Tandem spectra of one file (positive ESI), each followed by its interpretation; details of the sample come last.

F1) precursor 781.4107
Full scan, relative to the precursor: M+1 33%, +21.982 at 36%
781.410:704[C35H57N8O12+ precursor] 553.299:36 367.198:106 355.198:117 300.342:170 278.149:35 199.108:125[C9H15N2O3+] 187.108:497[C8H15N2O3+] 181.097:36 171.113:40 169.098:53[C8H13N2O2+] 84.045:34 72.082:123[C4H10N+] 70.066:999[C4H8N+]
Ion formula probably C35H57N8O12+. Estimated probability 0.51. Retention time: 7.5 min.

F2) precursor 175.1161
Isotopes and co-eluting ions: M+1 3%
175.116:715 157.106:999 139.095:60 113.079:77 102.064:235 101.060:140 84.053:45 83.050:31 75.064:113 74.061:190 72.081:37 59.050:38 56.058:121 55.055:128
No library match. No formula scored well. Neutral losses: H2O to 157.106. By mass alone: 55.055 C4H7+. Retention time: 7.6 min.

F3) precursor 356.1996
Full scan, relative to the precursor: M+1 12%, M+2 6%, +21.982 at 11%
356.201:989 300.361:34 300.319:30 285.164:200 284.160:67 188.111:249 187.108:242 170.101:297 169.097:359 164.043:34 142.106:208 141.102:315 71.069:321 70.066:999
Ion C16H27N4O5+, likely [M+H]+ of C16H26N4O5; structure open. Likely class: Polypeptides. The selected precursor is its M+1 isotope peak. Estimated probability 0.92. Retention time: 7.7 min.

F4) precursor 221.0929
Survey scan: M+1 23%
221.092:318[C11H13N2O3+ precursor] 203.081:322[C11H11N2O2+ (H2O lost)] 175.087:999[C10H11N2O+ (CH2O2 lost)] 158.060:276[C10H8NO+ (CH5NO2 lost)] 157.076:165[C10H9N2+ (CH2O2 + H2O lost)] 132.045:244[C8H6NO+ (C3H7NO2 lost)] 130.065:578[C9H8N+ (C2H5NO3 lost)]
[M+H]+ of C11H12N2O3; best candidate, uncertain: Oxindolylalanine, NC(CC1C(=O)Nc2ccccc21)C(=O)O. Estimated probability 0.63. Retention time: 7.7 min.
Possible structures for C11H12N2O3 [M+H]+ (probability): Oxindolylalanine, NC(CC1C(=O)Nc2ccccc21)C(=O)O: 0.63 | O=C(O)C1CC2c3ccccc3NOC2N1: 0.04 | 2-(3-amino-2-oxo-3,4-dihydro-1H-quinolin-4-yl)acetic acid, NC1C(=O)Nc2ccccc2C1CC(=O)O: 0.04 | O=C(O)C1CC2(O)c3ccccc3NC2N1: 0.03 | other: 0.26

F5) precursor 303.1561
303.155:416[C13H23N2O6+ precursor] 128.107:999[C7H14NO+] 110.097:69[C7H12N+] 108.081:44[C7H10N+] 71.074:52 56.050:32 55.055:32
Ion C13H23N2O6+, likely [M+H]+ of C13H22N2O6; structure open. Likely class: Carboxylic acids and derivatives. This scan alone may not settle the call. Estimated probability 0.85. The spectrum may be mixed. Retention time: 7.7 min.

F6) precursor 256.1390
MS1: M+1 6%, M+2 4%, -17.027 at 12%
239.113:115[C9H19O7+ (NH3 lost)] 163.060:999[C6H11O5+ (C3H11NO2 lost)] 145.050:546[C6H9O4+] 127.039:249[C6H7O3+] 97.029:253[C5H5O2+] 91.040:431[C3H7O3+] 85.029:470[C4H5O2+] 73.029:91[C3H5O2+] 69.034:42[C4H5O+] 61.029:326[C2H5O2+]
[M+NH4]+ of C9H18O7; a weak lead is 2-Hydroxypropyl beta-D-glucopyranoside, CC(O)COC1OC(CO)C(O)C(O)C1O or something close to it. Estimated probability 0.52. Retention time: 7.8 min.
Possible structures for C9H18O7 [M+NH4]+ (probability): 2-Hydroxypropyl beta-D-glucopyranoside, CC(O)COC1OC(CO)C(O)C(O)C1O: 0.24 | other: 0.76

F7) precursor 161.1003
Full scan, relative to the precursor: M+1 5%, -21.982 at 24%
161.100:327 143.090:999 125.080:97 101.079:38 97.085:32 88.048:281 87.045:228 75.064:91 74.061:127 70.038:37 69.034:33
The ion is C7H14NO3+. The selected precursor is its M+1 isotope peak. Retention time: 7.8 min.

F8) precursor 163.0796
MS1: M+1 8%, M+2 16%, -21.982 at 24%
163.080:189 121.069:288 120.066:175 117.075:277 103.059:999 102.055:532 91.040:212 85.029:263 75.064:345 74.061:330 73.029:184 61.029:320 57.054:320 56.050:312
The ion is C6H12NO4+. The selected precursor is its M+1 isotope peak. Retention time: 7.9 min.

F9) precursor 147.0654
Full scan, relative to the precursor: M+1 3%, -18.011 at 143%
129.055:85[C6H9O3+ (H2O lost)] 123.965:40 101.060:999[C5H9O2+ (CH2O2 lost)] 83.050:912[C5H7O+ (CH2O2 + H2O lost)] 59.050:104[C3H7O+ (C3H4O3 lost)] 57.034:144[C3H5O+ (C3H6O3 lost)] 55.055:401[C4H7+ (C2H4O4 lost)]
[M+H]+ of C6H10O4; best candidate, uncertain: adipic acid, O=C(O)CCCCC(=O)O. Estimated probability 0.51. Retention time: 8.0 min.
Possible structures for C6H10O4 [M+H]+ (probability): adipic acid, O=C(O)CCCCC(=O)O: 0.51 | 2-Methylglutaric acid, CC(CCC(=O)O)C(=O)O: 0.08 | other: 0.41

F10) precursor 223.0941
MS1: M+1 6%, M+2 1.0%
112.051:999[C4H6N3O+] 95.025:53[C4H3N2O+]
The ion is C8H11N6O2+. Likely class: Diazines. Estimated probability 1.00. Retention time: 8.0 min.

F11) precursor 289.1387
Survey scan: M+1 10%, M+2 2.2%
289.140:283[C12H21N2O6+ precursor] 128.107:999[C7H14NO+] 110.097:62[C7H12N+] 108.081:38 71.074:38 56.050:31
Ion formula probably C12H21N2O6+. This ion alone may not settle the call. Estimated probability 0.62. Retention time: 8.1 min.

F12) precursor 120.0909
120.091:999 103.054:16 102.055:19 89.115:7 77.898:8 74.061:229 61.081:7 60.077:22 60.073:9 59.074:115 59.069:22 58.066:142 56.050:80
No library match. No formula scored well. By mass alone: 74.061 C3H8NO+, 58.066 C3H8N+. The spectrum may be mixed. Retention time: 8.1 min.

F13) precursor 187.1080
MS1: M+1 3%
187.108:266[C8H15N2O3+ precursor] 116.071:999[C5H10NO2+ (C3H5NO lost)] 70.066:294[C4H8N+]
Likely Alanyl-proline, CC(N)C(=O)N1CCCC1C(=O)O or a close isomer (C8H14N2O3, [M+H]+). Likely class: Carboxylic acids and derivatives. Estimated probability 0.74. Retention time: 8.3 min.
Possible structures for C8H14N2O3 [M+H]+ (probability): Alanyl-proline, CC(N)C(=O)N1CCCC1C(=O)O: 0.74 | other: 0.26

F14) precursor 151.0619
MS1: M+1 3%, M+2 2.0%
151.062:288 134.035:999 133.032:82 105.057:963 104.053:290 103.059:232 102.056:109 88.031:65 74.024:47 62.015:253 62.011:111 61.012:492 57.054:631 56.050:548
The ion is C5H12NO2S+. The selected precursor is its M+1 isotope peak. Retention time: 8.3 min.

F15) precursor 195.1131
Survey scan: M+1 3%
195.113:930[C10H15N2O2+ precursor] 109.076:937[C6H9N2+ (C4H6O2 lost)] 87.045:999[C4H7O2+]
Ion C10H15N2O2+, likely [M+H]+ of C10H14N2O2; structure open. Estimated probability 0.89. Retention time: 8.4 min.

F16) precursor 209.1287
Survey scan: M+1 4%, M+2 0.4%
209.129:999[C11H17N2O2+ precursor] 112.037:40 109.076:671[C6H9N2+] 101.060:477[C5H9O2+] 83.050:103[C5H7O+] 59.050:88[C3H7O+] 55.055:314[C4H7+]
Ion formula probably C11H17N2O2+. Estimated probability 0.82. Retention time: 8.5 min.

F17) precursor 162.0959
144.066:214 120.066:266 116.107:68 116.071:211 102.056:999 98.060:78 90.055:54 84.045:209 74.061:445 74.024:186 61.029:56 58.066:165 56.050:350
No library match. No formula scored well. By mass alone: 116.107 C6H14NO+, 74.061 C3H8NO+, 58.066 C3H8N+, 56.050 C3H6N+. The spectrum may be mixed. Retention time: 8.5 min.

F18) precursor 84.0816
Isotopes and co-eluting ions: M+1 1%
84.081:999[C5H10N+ precursor] 77.942:20 69.058:200 68.050:25[C4H6N+ (CH4 lost)] 67.055:459[C5H7+ (NH3 lost)] 65.039:45 57.071:18 56.050:188[C3H6N+ (C2H4 lost)]
Ion C5H10N+, likely [M+H]+ of C5H9N; structure open. Estimated probability 0.82. Retention time: 8.8 min.

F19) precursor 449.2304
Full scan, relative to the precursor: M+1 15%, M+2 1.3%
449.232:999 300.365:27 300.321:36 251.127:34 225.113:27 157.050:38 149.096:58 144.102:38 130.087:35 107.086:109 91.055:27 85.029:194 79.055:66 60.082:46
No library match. Ranked ion formulas (unconfirmed): C24H34KN4O2+ (91% of fragment height). By mass alone: 130.087 C6H12NO2+, 107.086 C8H11+, 91.055 C7H7+, 85.029 C4H5O2+, 79.055 C6H7+, 60.082 C3H10N+. Commonly read as 85.029 (the acylcarnitine marker), though other structures fit. Retention time: 8.8 min.

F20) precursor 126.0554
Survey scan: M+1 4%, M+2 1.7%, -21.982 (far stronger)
126.055:137[C6H8NO2+ precursor] 96.045:65[C5H6NO+ (CH2O lost)] 84.045:999[C4H6NO+ (C2H2O lost)] 56.051:60[C3H6N+ (C3H2O2 lost)]
Ion formula probably C6H8NO2+. This spectrum alone may not be enough to confirm it. Estimated probability 0.84. Retention time: 8.9 min.

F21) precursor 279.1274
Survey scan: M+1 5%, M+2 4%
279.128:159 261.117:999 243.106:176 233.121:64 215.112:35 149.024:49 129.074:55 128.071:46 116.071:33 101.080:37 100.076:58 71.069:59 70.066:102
The ion is C11H20NO7+. The selected precursor is its M+1 isotope peak. Retention time: 9.1 min.

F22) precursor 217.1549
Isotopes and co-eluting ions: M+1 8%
217.155:999[C10H21N2O3+ precursor] 199.143:26[C10H19N2O2+ (H2O lost)] 175.144:51[C8H19N2O2+ (C2H2O lost)] 171.149:13 130.123:15[C7H16NO+ (C3H5NO2 lost)] 130.087:30[C6H12NO2+ (C4H9NO lost)] 129.139:25[C7H17N2+ (C3H4O3 lost)] 126.092:16[C7H12NO+ (C3H9NO2 lost)] 116.071:15[C5H10NO2+] 85.066:16[C5H9O+] 84.081:351[C5H10N+] 70.066:23[C4H8N+] 67.055:27[C5H7+] 56.050:12
[M+H]+ of C10H20N2O3; best candidate, uncertain: N2-acetyl,N6,N6-dimethyllysine, CC(=O)NC(CCCCN(C)C)C(=O)O. Likely class: Carboxylic acids and derivatives. Estimated probability 0.70. Retention time: 9.3 min.
Possible structures for C10H20N2O3 [M+H]+ (probability): N2-acetyl,N6,N6-dimethyllysine, CC(=O)NC(CCCCN(C)C)C(=O)O: 0.70 | other: 0.30

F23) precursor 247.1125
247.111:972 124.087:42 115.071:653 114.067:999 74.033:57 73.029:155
Ion C9H16N3O5+, likely [M+H]+ of C9H15N3O5; structure open. The selected precursor is its M+1 isotope peak. Estimated probability 0.82. The spectrum may be mixed. Retention time: 9.3 min.

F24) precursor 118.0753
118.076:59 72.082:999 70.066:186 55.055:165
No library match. No formula scored well. By mass alone: 72.082 C4H10N+, 70.066 C4H8N+, 55.055 C4H7+. Commonly read as 70.066 (proline immonium), though other structures fit. The spectrum may be mixed. Retention time: 9.4 min.

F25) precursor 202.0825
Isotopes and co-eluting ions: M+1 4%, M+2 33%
202.083:220[C7H12N3O4+ precursor] 114.067:999[C4H8N3O+ (C3H4O3 lost)]
Ion C7H12N3O4+, likely [M+H]+ of C7H11N3O4; structure open. Estimated probability 0.76. Retention time: 9.6 min.

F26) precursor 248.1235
248.125:834[C9H18N3O5+ precursor] 231.098:422[C9H15N2O5+ (NH3 lost)] 230.114:447[C9H16N3O4+ (H2O lost)] 213.087:152[C9H13N2O4+ (H2O + NH3 lost)] 170.045:289[C7H8NO4+ (C2H10N2O lost)] 147.077:999[C5H11N2O3+] 130.050:340[C5H8NO3+] 120.066:38 119.082:141[C4H11N2O2+] 101.072:33 84.045:768[C4H6NO+] 77.939:31 74.061:660[C3H8NO+] 56.050:226[C3H6N+]
[M+H]+ of C9H17N3O5; a weak lead is H-thr-gln-oh, CC(O)C(N)C(=O)NC(CCC(N)=O)C(=O)O or something close to it. Likely class: Carboxylic acids and derivatives. Estimated probability 0.56. The spectrum may be mixed. Retention time: 9.7 min.
Possible structures for C9H17N3O5 [M+H]+ (probability): H-thr-gln-oh, CC(O)C(N)C(=O)NC(CCC(N)=O)C(=O)O: 0.56 | other: 0.44

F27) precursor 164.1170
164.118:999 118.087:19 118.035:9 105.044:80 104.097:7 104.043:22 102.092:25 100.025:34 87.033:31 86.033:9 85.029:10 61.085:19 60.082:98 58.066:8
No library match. No formula scored well. Neutral losses: C3H9N to 105.044. By mass alone: 118.087 C5H12NO2+, 102.092 C5H12NO+, 60.082 C3H10N+. Retention time: 9.9 min.

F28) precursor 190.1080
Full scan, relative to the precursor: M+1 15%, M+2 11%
190.108:999[C8H16NO4+ precursor] 154.086:72[C8H12NO2+ (2 H2O lost)] 144.102:397[C7H14NO2+ (CH2O2 lost)] 144.066:408[C6H10NO3+ (C2H6O lost)] 130.050:465[C5H8NO3+ (C3H8O lost)] 126.092:603[C7H12NO+ (CH2O2 + H2O lost)] 126.055:165[C6H8NO2+ (C2H8O2 lost)] 101.060:415[C5H9O2+ (C3H7NO2 lost)] 100.077:70[C5H10NO+ (C3H6O3 lost)] 98.097:160[C6H12N+ (C2H4O4 lost)] 90.056:202[C3H8NO2+] 84.045:280[C4H6NO+] 59.050:77[C3H7O+] 55.055:285[C4H7+]
The ion is C8H16NO4+. Likely class: Carboxylic acids and derivatives. This scan alone may not settle the call. Estimated probability 0.98. Retention time: 9.9 min.

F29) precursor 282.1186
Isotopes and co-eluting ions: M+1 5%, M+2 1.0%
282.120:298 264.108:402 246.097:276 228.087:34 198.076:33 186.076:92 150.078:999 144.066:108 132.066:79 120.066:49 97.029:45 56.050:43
The ion is C10H20NO8+. Retention time: 10.1 min.

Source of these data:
Sample origin: Homo sapiens
Acquired on: Thermo Q Exactive HF hybrid Orbitrap
Study design: Global polar stool metabolomics in children at high risk of peanut allergy, comparing those who developed peanut allergy with those who stayed tolerant. Stool was sampled in infancy and again in mid-childhood from the same children.
Material: feces
Time: infancy
Clinical group: peanut allergic
This injection: chromatography: HILIC; SeQuant ZIC-pHILIC (150 x 2.1 mm,5um); allergic infant: Allergic infant
Data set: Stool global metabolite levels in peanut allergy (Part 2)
